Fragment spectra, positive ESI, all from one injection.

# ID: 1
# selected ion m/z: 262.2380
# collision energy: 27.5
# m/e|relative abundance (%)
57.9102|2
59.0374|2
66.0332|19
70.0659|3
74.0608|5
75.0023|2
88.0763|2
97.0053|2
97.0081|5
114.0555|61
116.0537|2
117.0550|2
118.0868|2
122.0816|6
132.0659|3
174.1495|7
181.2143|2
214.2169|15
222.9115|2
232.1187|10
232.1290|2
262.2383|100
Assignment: Tentative composition C14H32NO3+. The spectrum may be mixed. Retention time: 61 s.

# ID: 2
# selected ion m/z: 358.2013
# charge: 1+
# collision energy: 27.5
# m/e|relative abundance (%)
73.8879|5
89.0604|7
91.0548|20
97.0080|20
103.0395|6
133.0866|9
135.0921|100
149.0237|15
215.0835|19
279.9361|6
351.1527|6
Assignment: Tentative composition C21H28NO4+. A better scan would help confirm this. The spectrum may be mixed. Retention time: 61 s.

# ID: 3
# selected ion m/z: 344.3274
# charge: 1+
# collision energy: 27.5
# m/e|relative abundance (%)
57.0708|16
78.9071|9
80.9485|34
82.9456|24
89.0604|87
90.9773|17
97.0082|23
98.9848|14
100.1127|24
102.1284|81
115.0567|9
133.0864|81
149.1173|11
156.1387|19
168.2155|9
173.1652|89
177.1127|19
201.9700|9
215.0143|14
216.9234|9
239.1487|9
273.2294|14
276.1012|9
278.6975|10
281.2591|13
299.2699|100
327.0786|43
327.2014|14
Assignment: Losses from the precursor: C2H7N to 299.2699. By mass alone: 173.1652 C9H21N2O+, 156.1387 C9H18NO+, 133.0864 C6H13O3+, 102.1284 C6H16N+, 100.1127 C6H14N+, 89.0604 C4H9O2+. Commonly read as 133.0864 (polyethylene glycol unit), 89.0604 (polyethylene glycol unit), though other structures fit. Formula: undetermined. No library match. The spectrum may be mixed. Retention time: 61 s.

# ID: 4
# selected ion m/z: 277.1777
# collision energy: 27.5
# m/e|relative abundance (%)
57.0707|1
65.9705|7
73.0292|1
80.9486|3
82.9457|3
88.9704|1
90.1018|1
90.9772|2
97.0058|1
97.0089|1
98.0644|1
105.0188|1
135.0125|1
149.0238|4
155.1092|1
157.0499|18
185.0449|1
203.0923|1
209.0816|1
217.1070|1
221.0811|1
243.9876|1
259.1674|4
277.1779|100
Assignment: Ion formula C15H26NaO3+; adduct and structure open. This ion alone may not settle the call. The spectrum may be mixed. Retention time: 61 s.

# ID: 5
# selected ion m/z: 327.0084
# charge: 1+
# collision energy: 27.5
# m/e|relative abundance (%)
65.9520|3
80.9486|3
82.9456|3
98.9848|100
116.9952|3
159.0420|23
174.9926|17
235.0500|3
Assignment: Tentative composition C9H19Cl3O4P+. The spectrum may be mixed. Retention time: 62 s.

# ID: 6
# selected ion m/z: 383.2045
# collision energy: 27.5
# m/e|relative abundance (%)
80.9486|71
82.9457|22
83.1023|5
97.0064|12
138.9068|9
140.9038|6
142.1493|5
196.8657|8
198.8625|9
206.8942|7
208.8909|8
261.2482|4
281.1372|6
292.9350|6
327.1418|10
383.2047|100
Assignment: Tentative composition C18H32NaO7+. The call may need more than this one scan. Retention time: 62 s.

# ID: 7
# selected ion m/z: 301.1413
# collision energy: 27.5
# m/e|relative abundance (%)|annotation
55.0187|14|C3H3O+
55.9106|2|
73.0292|7|C3H5O2+
89.0603|4|
97.0088|4|
102.1282|2|
113.0602|100|C6H9O2+
119.0858|2|
164.9208|8|
174.1684|3|
174.9529|10|
191.9795|44|
192.9636|3|
220.1783|2|
232.0110|19|
283.1681|2|
301.1423|42|C16H22NaO4+ precursor
Assignment: Tentative composition C16H22NaO4+. A better scan would help confirm this. Confidence 0.69. The spectrum may be mixed. Retention time: 63 s.

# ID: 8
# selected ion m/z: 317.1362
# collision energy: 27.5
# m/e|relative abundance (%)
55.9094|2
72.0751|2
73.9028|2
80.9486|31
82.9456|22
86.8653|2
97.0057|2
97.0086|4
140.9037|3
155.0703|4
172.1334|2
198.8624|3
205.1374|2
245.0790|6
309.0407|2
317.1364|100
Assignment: By mass alone: 172.1334 C9H18NO2+, 155.0703 C8H11O3+. Formula: undetermined. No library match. Retention time: 64 s.

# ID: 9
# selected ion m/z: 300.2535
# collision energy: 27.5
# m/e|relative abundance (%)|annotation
57.0707|38|C4H9+
58.0660|31|
81.0706|17|C6H9+
89.0604|100|
95.0862|32|C7H11+
97.0072|27|
100.1127|23|
107.0861|20|C8H11+
109.1017|76|C8H13+
111.0810|23|C7H11O+
121.1017|18|C9H13+
125.0967|17|C8H13O+
127.1122|35|C8H15O+
133.0862|80|
145.1015|26|C11H13+
149.1179|19|C7H17O3+
157.1419|19|
159.1173|33|C12H15+
161.1329|63|C12H17+
164.9205|20|
173.1652|58|
174.1687|87|
177.1127|24|
201.1641|43|C15H21+ (loss of C2H13NO3)
219.1746|44|C15H23O+ (loss of C2H11NO2)
237.1854|17|C15H25O2+ (loss of C2H9NO)
283.1757|27|
283.2636|37|
Assignment: Tentative composition C17H34NO3+. The call may need more than this one scan. Confidence 0.69. The spectrum may be mixed. Retention time: 64 s.

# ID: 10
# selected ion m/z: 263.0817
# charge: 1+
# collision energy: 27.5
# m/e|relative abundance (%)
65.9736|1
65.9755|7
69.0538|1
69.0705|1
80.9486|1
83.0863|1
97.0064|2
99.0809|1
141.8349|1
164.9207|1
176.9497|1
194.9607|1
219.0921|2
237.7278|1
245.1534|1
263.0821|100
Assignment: Ion formula C16H11N2O2+; adduct and structure open. A better scan would help confirm this. Retention time: 64 s.

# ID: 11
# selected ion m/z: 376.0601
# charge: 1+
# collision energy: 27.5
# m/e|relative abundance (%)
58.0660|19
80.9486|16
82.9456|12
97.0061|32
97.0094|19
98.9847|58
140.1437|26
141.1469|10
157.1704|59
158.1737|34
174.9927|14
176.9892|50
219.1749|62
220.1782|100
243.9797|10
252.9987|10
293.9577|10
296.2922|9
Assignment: By mass alone: 157.1704 C9H21N2+, 140.1437 C9H18N+. Formula: undetermined. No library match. Retention time: 64 s.

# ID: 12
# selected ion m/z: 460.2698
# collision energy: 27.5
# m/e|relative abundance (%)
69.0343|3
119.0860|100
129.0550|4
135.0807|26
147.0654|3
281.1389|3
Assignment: Ranked ion formulas (unconfirmed): C26H38NO6+ 0.89. Assuming C26H38NO6+: fragment formulas: 135.0807 C9H11O+, 119.0860 C9H11+. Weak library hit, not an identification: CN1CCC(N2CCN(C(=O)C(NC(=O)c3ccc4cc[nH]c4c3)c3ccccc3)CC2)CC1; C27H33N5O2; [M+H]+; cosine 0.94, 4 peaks. Retention time: 64 s.

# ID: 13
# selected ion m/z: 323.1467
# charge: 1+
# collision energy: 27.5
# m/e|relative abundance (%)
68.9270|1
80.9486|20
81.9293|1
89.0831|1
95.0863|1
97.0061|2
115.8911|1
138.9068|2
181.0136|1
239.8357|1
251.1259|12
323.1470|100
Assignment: Ion formula C15H24NaO6+; adduct and structure open. This ion alone may not settle the call. Retention time: 65 s.

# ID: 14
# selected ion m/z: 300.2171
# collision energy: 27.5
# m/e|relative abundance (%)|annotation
57.0707|20|C4H9+
58.0661|19|
58.0743|12|
89.0603|100|
95.0862|23|C7H11+
97.0056|11|
97.0084|17|
100.1124|9|
105.0703|10|C8H9+
107.0861|12|C8H11+
108.0083|9|
109.1017|36|C8H13+
127.1121|15|C8H15O+
133.0862|54|
149.1176|14|C7H17O3+
159.1171|10|C12H15+
161.1329|31|C12H17+
173.1654|33|
174.1688|35|
177.1125|20|
177.1281|10|
177.1649|10|C13H21+
190.9859|19|
201.1644|32|C15H21+ (loss of CH9NO4)
219.1752|25|C15H23O+ (loss of CH7NO3)
239.2536|9|
283.1759|26|
283.2635|61|
Assignment: Tentative composition C16H30NO4+. Confidence 0.63. The spectrum may be mixed. Retention time: 65 s.

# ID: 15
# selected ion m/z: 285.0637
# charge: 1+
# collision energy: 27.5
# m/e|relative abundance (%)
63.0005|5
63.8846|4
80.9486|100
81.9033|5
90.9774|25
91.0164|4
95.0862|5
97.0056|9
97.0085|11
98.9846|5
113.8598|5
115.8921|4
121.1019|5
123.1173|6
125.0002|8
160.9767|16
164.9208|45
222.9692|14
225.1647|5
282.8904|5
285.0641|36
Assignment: Ion formula C16H10N2NaO2+; adduct and structure open. This ion alone may not settle the call. Much of the strong signal is not assigned to this ion. The spectrum may be mixed. Retention time: 65 s.

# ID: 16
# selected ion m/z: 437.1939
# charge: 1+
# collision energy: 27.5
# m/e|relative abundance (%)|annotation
80.9486|1|
82.9456|1|
97.0060|1|
97.0093|1|
303.1213|2|C15H20NaO5+
437.1947|100|C24H30NaO6+ precursor
Assignment: Tentative composition C24H30NaO6+. A better scan would help confirm this. Confidence 0.78. Retention time: 66 s.

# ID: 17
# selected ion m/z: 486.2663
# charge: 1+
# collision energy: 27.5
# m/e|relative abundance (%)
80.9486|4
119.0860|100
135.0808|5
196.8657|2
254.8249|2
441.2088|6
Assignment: By mass alone: 135.0808 C9H11O+, 119.0860 C9H11+. Formula: undetermined. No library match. Retention time: 66 s.

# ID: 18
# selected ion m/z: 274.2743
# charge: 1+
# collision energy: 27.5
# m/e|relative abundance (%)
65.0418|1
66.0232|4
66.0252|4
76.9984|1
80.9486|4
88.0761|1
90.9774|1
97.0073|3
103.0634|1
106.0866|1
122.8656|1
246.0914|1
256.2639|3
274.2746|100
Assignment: Tentative composition C16H36NO2+. Retention time: 67 s.

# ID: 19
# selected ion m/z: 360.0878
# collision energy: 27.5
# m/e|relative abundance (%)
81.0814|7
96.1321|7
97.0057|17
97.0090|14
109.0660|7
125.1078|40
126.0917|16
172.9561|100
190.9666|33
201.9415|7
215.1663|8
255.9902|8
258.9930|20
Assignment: By mass alone: 126.0917 C7H12NO+, 125.1078 C7H13N2+. Ranked ion formulas (unconfirmed): C15H20Cl2N3O3+ 0.13. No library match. Retention time: 67 s.

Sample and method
Sample origin: Homo sapiens
Instrument: Thermo Q Exactive Orbitrap
Preparation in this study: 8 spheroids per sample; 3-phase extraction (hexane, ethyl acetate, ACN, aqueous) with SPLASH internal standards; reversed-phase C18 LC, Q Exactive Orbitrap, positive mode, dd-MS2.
Time: day 12
Strain: TERT-hWA
Method: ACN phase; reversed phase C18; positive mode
Material: Adipocyte spheroids
Treatment: adipogenic differentiation cocktail
Extract: ACN phase
Dataset: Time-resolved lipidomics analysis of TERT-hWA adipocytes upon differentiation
